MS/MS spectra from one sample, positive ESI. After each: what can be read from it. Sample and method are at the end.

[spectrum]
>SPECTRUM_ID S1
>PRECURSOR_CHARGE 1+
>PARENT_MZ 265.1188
55.0550:447 [C4H7+]; 67.0549:565 [C5H7+]; 79.0548:521 [C6H7+]; 81.0705:852 [C6H9+]; 93.0704:999 [C7H9+];
95.0495:681 [C6H7O+]; 95.0860:799 [C7H11+]; 99.0444:639 [C5H7O2+]; 105.0702:515 [C8H9+]; 107.0858:623 [C8H11+];
109.0651:555 [C7H9O+]; 119.0860:466 [C9H11+]; 121.1015:476; 123.0807:507 [C8H11O+]; 135.0811:461 [C9H11O+];
145.1014:461 [C11H13+]; 247.1327:691; 247.1695:618
Interpretation: Tentative composition C13H17N2O4+. A better scan would help confirm this. Confidence 0.85. Retention 6.0 min.
Possible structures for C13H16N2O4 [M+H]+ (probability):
  18% Phenylacetylglutamine, NC(=O)CCC(NC(=O)Cc1ccccc1)C(=O)O
  82% none of these

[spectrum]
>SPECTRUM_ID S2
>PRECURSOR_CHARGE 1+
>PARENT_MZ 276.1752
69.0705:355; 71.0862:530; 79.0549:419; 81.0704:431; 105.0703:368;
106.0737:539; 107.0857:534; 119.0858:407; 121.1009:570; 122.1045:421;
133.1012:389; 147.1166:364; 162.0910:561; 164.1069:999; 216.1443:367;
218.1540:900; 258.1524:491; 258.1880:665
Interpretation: The ion is C20H22N+. A better scan would help confirm this. Retention 6.0 min.

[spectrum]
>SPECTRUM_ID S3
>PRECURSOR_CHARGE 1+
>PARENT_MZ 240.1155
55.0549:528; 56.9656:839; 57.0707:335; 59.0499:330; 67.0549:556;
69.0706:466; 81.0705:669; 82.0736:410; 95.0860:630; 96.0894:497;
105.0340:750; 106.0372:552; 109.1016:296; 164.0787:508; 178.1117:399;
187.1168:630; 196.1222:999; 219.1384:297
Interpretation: Small ions: 109.1016 C8H13+, 95.0860 C7H11+, 81.0705 C6H9+, 69.0706 C5H9+, 67.0549 C5H7+, 59.0499 C3H7O+, 57.0707 C4H9+, 55.0549 C4H7+. Retention 6.1 min.

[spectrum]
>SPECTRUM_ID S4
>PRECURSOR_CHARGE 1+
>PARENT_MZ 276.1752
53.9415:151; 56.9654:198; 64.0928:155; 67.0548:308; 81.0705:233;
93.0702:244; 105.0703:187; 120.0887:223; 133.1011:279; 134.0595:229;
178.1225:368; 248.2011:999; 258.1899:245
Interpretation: Tentative composition C20H22N+. A better scan would help confirm this. Retention 6.6 min.

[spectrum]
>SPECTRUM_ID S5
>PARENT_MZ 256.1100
55.0550:638 [C4H7+]; 57.0706:999 [C4H9+]; 67.0548:461 [C5H7+]; 69.0705:830 [C5H9+]; 70.0737:353;
70.0973:419; 71.0861:546 [C5H11+]; 81.0703:457 [C6H9+]; 83.0497:344 [C5H7O+]; 83.0859:458 [C6H11+];
95.0858:445 [C7H11+]; 96.0893:341; 97.1015:337 [C7H13+]; 111.0443:936 [C6H7O2+]; 112.0475:440;
122.1043:388; 220.2138:592; 238.2249:450
Interpretation: C13H19ClNO2+; most likely C13H18ClNO2 as [M+H]+. No structure assigned. A better scan would help confirm this. Confidence 0.73. Retention 6.6 min.

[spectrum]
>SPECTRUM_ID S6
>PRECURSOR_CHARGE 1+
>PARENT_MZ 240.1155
53.0393:51 [C4H5+]; 59.0499:104 [C3H7O+]; 60.0533:35; 72.9378:26; 81.0341:52 [C5H5O+];
95.0496:79 [C6H7O+]; 105.0339:999 [C7H5O+]; 106.0371:191; 130.9792:26; 150.9837:66;
163.0756:43; 164.0787:139; 182.9743:35; 194.9737:31; 211.9875:21;
212.9842:35; 222.1502:24; 235.0047:66
Interpretation: Tentative composition C13H19ClNO+. Confidence 0.79. Retention 6.7 min.

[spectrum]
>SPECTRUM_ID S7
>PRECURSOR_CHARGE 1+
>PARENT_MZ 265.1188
57.0706:59 [C4H9+]; 67.0549:58 [C5H7+]; 69.0705:30; 71.0862:68 [C5H11+]; 79.0547:33;
81.0340:106 [C5H5O+]; 81.0705:63 [C6H9+]; 85.0653:34; 91.0547:31; 93.0703:55 [C7H9+];
95.0496:142 [C6H7O+]; 95.0860:81 [C7H11+]; 99.0443:31; 107.0858:31; 119.0857:31;
149.0234:147 [C8H5O3+]; 151.1118:999 [C10H15O+]; 177.0550:38
Interpretation: The ion is C13H17N2O4+. A better scan would help confirm this. Confidence 0.93. Retention 6.7 min.

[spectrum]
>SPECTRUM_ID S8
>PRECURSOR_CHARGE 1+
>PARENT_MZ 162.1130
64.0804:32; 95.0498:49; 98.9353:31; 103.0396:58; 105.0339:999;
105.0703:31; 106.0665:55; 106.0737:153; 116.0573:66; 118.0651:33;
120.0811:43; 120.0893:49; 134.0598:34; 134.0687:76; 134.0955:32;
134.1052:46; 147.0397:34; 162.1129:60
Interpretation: Tentative composition C7H16NO3+. Much of the strong signal is not assigned to this ion. Retention 6.8 min.

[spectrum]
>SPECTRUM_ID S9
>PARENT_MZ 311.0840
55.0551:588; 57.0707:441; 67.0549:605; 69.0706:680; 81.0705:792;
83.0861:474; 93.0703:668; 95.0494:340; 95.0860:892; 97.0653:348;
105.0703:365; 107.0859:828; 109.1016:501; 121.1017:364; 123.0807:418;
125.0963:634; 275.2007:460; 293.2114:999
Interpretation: Small ions: 109.1016 C8H13+, 107.0859 C8H11+, 105.0703 C8H9+, 95.0860 C7H11+, 93.0703 C7H9+, 83.0861 C6H11+, 81.0705 C6H9+, 69.0706 C5H9+, 67.0549 C5H7+, 57.0707 C4H9+, 55.0551 C4H7+. Retention 6.9 min.

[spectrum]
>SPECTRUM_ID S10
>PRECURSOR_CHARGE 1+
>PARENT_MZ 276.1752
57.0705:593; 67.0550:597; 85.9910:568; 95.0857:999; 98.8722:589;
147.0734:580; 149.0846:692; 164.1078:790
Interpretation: Tentative composition C20H22N+. A better scan would help confirm this. Retention 7.1 min.

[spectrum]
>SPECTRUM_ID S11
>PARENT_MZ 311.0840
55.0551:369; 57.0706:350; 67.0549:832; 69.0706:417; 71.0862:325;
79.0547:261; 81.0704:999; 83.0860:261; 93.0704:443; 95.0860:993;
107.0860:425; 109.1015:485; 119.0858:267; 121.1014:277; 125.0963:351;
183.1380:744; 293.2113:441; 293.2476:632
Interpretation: Ranked ion formulas (unconfirmed): C18H16O3P+ 0.55; C19H16ClO2+ 0.16. The first would be C18H15O3P as [M+H]+. Assuming C18H16O3P+: assigned ions: 119.0858 C9H11+, 107.0860 C8H11+, 93.0704 C7H9+, 81.0704 C6H9+, 79.0547 C6H7+, 69.0706 C5H9+, 67.0549 C5H7+, 57.0706 C4H9+, 55.0551 C4H7+. Retention 7.3 min.

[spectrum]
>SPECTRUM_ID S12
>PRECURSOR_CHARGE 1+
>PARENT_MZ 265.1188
55.0550:626 [C4H7+]; 57.0706:433 [C4H9+]; 67.0550:715 [C5H7+]; 69.0706:668 [C5H9+]; 71.0862:399 [C5H11+];
79.0549:379 [C6H7+]; 81.0705:999 [C6H9+]; 83.0861:479 [C6H11+]; 93.0704:798 [C7H9+]; 95.0860:931 [C7H11+];
97.1016:378 [C7H13+]; 99.0445:513 [C5H7O2+]; 107.0860:534 [C8H11+]; 109.0648:369 [C7H9O+]; 109.1015:522 [C8H13+];
121.1014:494; 149.0235:786 [C8H5O3+]; 247.1329:403
Interpretation: The ion is C13H17N2O4+. A better scan would help confirm this. Confidence 0.93. Retention 7.4 min.

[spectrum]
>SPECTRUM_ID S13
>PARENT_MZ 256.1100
55.0550:528 [C4H7+]; 57.0706:999 [C4H9+]; 58.0739:234; 67.0549:256 [C5H7+]; 69.0705:744 [C5H9+];
70.0740:303; 71.0861:408 [C5H11+]; 74.0607:196 [C3H8NO+]; 81.0704:339 [C6H9+]; 82.0736:208;
83.0862:430 [C6H11+]; 88.0762:451 [C4H10NO+]; 95.0857:354 [C7H11+]; 97.1016:204 [C7H13+]; 102.0917:249 [C5H12NO+];
122.1047:226; 220.2138:620; 238.2243:404
Interpretation: C13H19ClNO2+; most likely C13H18ClNO2 as [M+H]+. No structure assigned. A better scan would help confirm this. Confidence 0.76. Retention 7.8 min.

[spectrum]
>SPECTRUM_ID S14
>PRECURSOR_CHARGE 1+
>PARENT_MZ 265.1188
55.0550:624 [C4H7+]; 67.0549:514 [C5H7+]; 69.0706:491 [C5H9+]; 81.0704:990 [C6H9+]; 93.0703:999 [C7H9+ (piece *Cc1ccccc1)];
95.0495:638 [C6H7O+]; 95.0862:996 [C7H11+]; 99.0444:994 [C5H7O2+]; 105.0701:708 [C8H9+]; 107.0860:722 [C8H11+];
109.0648:659 [C7H9O+]; 121.1013:615; 131.0853:501 [C10H11+]; 135.0804:490 [C9H11O+]; 149.0234:956 [C8H5O3+];
159.1168:504 [C12H15+]; 205.1227:515; 247.1332:913
Interpretation: Likely Phenylacetylglutamine, NC(=O)CCC(NC(=O)Cc1ccccc1)C(=O)O (C13H16N2O4, [M+H]+). Class: Carboxylic acids and derivatives. A better scan would help confirm this. Confidence 0.74. Retention 8.2 min.
Possible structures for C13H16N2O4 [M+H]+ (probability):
  74% Phenylacetylglutamine, NC(=O)CCC(NC(=O)Cc1ccccc1)C(=O)O
  26% none of these

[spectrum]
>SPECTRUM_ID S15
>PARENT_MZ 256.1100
55.0550:408 [C4H7+]; 57.0706:202 [C4H9+]; 67.0548:710 [C5H7+]; 69.0705:681 [C5H9+]; 70.0979:192;
79.0548:136 [C6H7+]; 81.0704:894 [C6H9+]; 83.0860:350 [C6H11+]; 93.0703:184 [C7H9+]; 95.0859:999 [C7H11+];
97.1015:428 [C7H13+]; 109.1015:423 [C8H13+]; 111.1171:206 [C8H15+]; 121.1013:192; 123.1171:139 [C9H15+];
139.1118:140 [C9H15O+]; 203.1797:413; 221.1900:313
Interpretation: Tentative composition C13H19ClNO2+. A better scan would help confirm this. Confidence 0.71. Retention 8.4 min.

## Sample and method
Source given for the study: chemicals
MS platform: Q Exactive Plus
This injection: material: carnitine; time: 10080 min; dose: 0.1 uM; setting: Metal surface
Dataset: Swabbing Project Massive Documents data
